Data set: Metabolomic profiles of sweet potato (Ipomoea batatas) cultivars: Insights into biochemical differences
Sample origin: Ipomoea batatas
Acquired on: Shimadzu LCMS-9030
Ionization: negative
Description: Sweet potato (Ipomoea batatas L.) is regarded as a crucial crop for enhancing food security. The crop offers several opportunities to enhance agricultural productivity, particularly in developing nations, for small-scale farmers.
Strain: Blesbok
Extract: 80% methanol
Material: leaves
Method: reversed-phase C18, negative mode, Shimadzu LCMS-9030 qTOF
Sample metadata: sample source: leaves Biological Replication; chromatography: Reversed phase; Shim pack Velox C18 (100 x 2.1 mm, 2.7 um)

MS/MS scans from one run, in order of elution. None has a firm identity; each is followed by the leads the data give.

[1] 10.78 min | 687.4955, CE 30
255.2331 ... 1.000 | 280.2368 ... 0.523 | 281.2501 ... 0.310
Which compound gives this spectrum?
[M-H]- of C38H73O8P; probably CCCCCCCCC=CCCCCCCCC(=O)OC(COC(=O)CCCCCCCCCCCCCCC)COP(=O)(O)OC or a near isomer. This scan alone may not settle the call.
Fragment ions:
  255.2331 = C16H31O2-
Chance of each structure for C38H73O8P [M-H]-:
  CCCCCCCCC=CCCCCCCCC(=O)OC(COC(=O)CCCCCCCCCCCCCCC)COP(=O)(O)OC, p=31%
  CCCCCCC=CCCCCCCCCCC(=O)OC(COC(=O)CCCCCCCCCCCCCCC)COP(=O)(O)OC, p=13%
  none of these, p=56%

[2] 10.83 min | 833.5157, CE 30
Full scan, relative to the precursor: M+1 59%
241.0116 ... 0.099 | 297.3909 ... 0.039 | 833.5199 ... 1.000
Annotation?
Likely formula C43H79O13P ([M-H]-, ion C43H78O13P-). This scan alone may not settle the call.
Fragment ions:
  241.0116 = C6H10O8P-
  833.5199 = precursor

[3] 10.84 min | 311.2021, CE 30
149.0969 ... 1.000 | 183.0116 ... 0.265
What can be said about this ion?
Likely formula C21H28O2 ([M-H]-, ion C21H27O2-).
Fragment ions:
  149.0969 = C10H13O-
Chance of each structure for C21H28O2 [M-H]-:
  2-[(3,5-diethyl-2-hydroxyphenyl)methyl]-4,6-diethylphenol, CCc1cc(CC)c(O)c(Cc2cc(CC)cc(CC)c2O)c1, p=10%
  Cc1cc(Cc2cc(C)c(C(C)C)cc2O)c(O)cc1C(C)C, p=7%
  2-tert-butyl-6-[(3-tert-butyl-2-hydroxyphenyl)methyl]phenol, CC(C)(C)c1cccc(Cc2cccc(C(C)(C)C)c2O)c1O, p=6%
  4-tert-butyl-2-[(5-tert-butyl-2-hydroxyphenyl)methyl]phenol, CC(C)(C)c1ccc(O)c(Cc2cc(C(C)(C)C)ccc2O)c1, p=6%
  none of these, p=71%

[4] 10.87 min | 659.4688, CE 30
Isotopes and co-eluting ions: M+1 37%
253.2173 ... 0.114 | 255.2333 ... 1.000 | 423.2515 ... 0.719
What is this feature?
Tentatively CCCCCCC=CCCCCCCCC(=O)OC(COC(=O)CCCCCCCCCCCCCCC)COP(=O)(O)OC or a related isomer (C36H69O8P, [M-H]-).
Fragment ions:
  253.2173 = C16H29O2-
  255.2333 = C16H31O2-
  423.2515 = C20H40O7P-
Chance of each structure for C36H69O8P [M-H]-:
  CCCCCCC=CCCCCCCCC(=O)OC(COC(=O)CCCCCCCCCCCCCCC)COP(=O)(O)OC, p=54%
  none of these, p=46%

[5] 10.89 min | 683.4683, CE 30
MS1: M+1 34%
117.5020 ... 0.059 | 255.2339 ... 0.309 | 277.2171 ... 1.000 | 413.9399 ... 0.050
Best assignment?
[M-H]- of C38H69O8P; probably CCC=CCC=CCC=CCCCCCCCC(=O)OC(COC(=O)CCCCCCCCCCCCCCC)COP(=O)(O)OC or a near isomer.
Fragment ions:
  277.2171 = C18H29O2-
Chance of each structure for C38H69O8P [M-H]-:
  CCC=CCC=CCC=CCCCCCCCC(=O)OC(COC(=O)CCCCCCCCCCCCCCC)COP(=O)(O)OC, p=28%
  CCC=CCC=CCC=CCCCCCCCC(=O)OC(COC(=O)CCCCCCCCCCCCCC)COP(=O)(O)OCC, p=4%
  none of these, p=68%

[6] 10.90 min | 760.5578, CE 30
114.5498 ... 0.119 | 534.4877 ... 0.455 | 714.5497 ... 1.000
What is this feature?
The ion is C41H78NO11-.
Fragment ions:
  534.4877 = C34H64NO3-
  714.5497 = C40H76NO9- (CH2O2 lost)

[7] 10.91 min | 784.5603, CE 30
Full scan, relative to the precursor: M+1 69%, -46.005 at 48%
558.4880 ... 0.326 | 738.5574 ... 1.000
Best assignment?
Tentative composition C43H78NO11-. This scan alone may not settle the call.

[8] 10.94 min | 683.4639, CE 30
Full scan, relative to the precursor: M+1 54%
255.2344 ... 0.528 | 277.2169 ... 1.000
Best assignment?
Likely formula C38H69O8P ([M-H]-, ion C38H68O8P-).
Fragment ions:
  277.2169 = C18H29O2-
Chance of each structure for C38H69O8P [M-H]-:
  CCCCCC=CCC=CCC=CCCCCC(=O)OC(COC(=O)CCCCCCCCCCCCCCC)COP(=O)(O)OC (in silico), p=10%
  CCC=CCC=CCC=CCCCCCCCC(=O)OCC(COP(=O)(O)OC)OC(=O)CCCCCCCCCCCCCCC (in silico), p=7%
  none of these, p=83%

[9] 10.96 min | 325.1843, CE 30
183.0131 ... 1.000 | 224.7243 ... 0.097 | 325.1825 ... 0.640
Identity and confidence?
Tentative composition C18H29O3S-. This scan alone may not settle the call.

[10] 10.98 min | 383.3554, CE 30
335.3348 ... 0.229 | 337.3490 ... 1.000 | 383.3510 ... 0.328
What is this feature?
The ion is C24H47O3-. This scan alone may not settle the call.

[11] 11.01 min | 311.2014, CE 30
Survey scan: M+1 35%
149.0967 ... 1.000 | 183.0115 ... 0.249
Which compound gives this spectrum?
Likely formula C21H28O2 ([M-H]-, ion C21H27O2-). Likely class: Benzene and substituted derivatives.
Fragment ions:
  149.0967 = C10H13O-
Chance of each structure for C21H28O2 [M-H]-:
  2-[(3,5-diethyl-2-hydroxyphenyl)methyl]-4,6-diethylphenol, CCc1cc(CC)c(O)c(Cc2cc(CC)cc(CC)c2O)c1, p=10%
  Cc1cc(Cc2cc(C)c(C(C)C)cc2O)c(O)cc1C(C)C, p=7%
  2-tert-butyl-6-[(3-tert-butyl-2-hydroxyphenyl)methyl]phenol, CC(C)(C)c1cccc(Cc2cccc(C(C)(C)C)c2O)c1O, p=6%
  4-tert-butyl-2-[(5-tert-butyl-2-hydroxyphenyl)methyl]phenol, CC(C)(C)c1ccc(O)c(Cc2cc(C(C)(C)C)ccc2O)c1, p=6%
  none of these, p=71%

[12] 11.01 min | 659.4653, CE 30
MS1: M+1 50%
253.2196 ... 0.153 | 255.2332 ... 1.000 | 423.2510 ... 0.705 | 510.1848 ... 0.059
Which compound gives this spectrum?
Tentatively CCCCCCC=CCCCCCCCC(=O)OC(COC(=O)CCCCCCCCCCCCCCC)COP(=O)(O)OC or a related isomer (C36H69O8P, [M-H]-).
Fragment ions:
  255.2332 = C16H31O2-
  423.2510 = C20H40O7P-
Chance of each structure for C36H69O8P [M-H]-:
  CCCCCCC=CCCCCCCCC(=O)OC(COC(=O)CCCCCCCCCCCCCCC)COP(=O)(O)OC, p=54%
  none of these, p=46%

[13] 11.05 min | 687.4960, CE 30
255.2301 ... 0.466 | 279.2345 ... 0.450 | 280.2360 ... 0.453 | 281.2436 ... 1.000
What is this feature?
Tentative composition C38H72O8P-. This scan alone may not settle the call. Much of the strong signal is not assigned to this ion.

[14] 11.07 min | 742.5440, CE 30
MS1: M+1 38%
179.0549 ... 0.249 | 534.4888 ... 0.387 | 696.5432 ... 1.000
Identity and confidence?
Likely formula C40H75NO8 ([M+HCOO]-, ion C41H76NO10-).
Fragment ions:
  179.0549 = C6H11O6-
  534.4888 = C34H64NO3-
  696.5432 = C40H74NO8- (CH2O2 lost)

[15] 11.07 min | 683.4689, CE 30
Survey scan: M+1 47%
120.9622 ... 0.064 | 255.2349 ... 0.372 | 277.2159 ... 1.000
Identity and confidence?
Tentatively CCC=CCC=CCC=CCCCCCCCC(=O)OC(COC(=O)CCCCCCCCCCCCCCC)COP(=O)(O)OC or a related isomer (C38H69O8P, [M-H]-).
Fragment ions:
  277.2159 = C18H29O2-
Chance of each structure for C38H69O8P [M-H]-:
  CCC=CCC=CCC=CCCCCCCCC(=O)OC(COC(=O)CCCCCCCCCCCCCCC)COP(=O)(O)OC, p=16%
  none of these, p=84%

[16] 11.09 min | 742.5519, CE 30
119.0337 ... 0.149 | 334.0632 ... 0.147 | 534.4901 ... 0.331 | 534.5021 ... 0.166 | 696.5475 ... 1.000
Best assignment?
The ion is C41H76NO10-. This scan alone may not settle the call.

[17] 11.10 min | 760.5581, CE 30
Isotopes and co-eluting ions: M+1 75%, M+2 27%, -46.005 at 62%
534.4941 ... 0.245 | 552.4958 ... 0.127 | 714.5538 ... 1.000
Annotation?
The ion is C41H78NO11-. Likely class: Sphingolipids.
Fragment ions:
  714.5538 = C40H76NO9- (CH2O2 lost)

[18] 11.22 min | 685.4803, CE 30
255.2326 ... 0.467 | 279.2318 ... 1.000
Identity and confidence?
Likely formula C38H71O8P ([M-H]-, ion C38H70O8P-). Likely class: Glycerophospholipids.
Fragment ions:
  255.2326 = C16H31O2-
  279.2318 = C18H31O2-
Chance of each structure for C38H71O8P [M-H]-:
  CCCCCC=CCC=CCCCCCCCC(=O)OC(COC(=O)CCCCCCCCCCCCCCC)COP(=O)(O)OC, p=30%
  CCCCCC=CCC=CCCCCCCCC(=O)OCC(COP(=O)(O)OC)OC(=O)CCCCCCCCCCCCCCC (in silico), p=4%
  none of these, p=66%

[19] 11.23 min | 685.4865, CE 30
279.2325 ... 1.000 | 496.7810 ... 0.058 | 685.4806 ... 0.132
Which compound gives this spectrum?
Likely formula C38H71O8P ([M-H]-, ion C38H70O8P-). This scan alone may not settle the call.
Fragment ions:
  279.2325 = C18H31O2-
  685.4806 = precursor
Chance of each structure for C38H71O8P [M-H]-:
  CCCCCC=CCC=CCCCCCCCC(=O)OC(COC(=O)CCCCCCCCCCCCCCC)COP(=O)(O)OC, p=25%
  CCCCCC=CCC=CCCCCCCCC(=O)OCC(COP(=O)(O)OC)OC(=O)CCCCCCCCCCCCCCC (in silico), p=3%
  none of these, p=72%

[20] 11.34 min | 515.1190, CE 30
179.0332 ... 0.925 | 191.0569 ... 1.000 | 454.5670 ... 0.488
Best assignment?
The ion is C25H23O12-. This scan alone may not settle the call.

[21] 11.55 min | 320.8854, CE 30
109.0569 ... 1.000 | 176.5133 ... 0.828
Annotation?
Likely inorganic or metal-containing ion. This scan alone may not settle the call.

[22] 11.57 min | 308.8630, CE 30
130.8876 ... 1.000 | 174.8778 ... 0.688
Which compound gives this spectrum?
Likely inorganic or metal-containing ion. This scan alone may not settle the call.

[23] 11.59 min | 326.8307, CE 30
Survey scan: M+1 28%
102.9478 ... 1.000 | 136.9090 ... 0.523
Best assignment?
Likely inorganic or metal-containing ion. This scan alone may not settle the call.

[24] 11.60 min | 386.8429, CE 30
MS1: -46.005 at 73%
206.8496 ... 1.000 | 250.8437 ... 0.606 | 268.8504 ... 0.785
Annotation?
Likely inorganic or metal-containing ion.

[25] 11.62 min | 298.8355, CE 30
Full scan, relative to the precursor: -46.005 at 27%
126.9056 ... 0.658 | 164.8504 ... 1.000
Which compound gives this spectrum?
Likely inorganic or metal-containing ion. This scan alone may not settle the call.
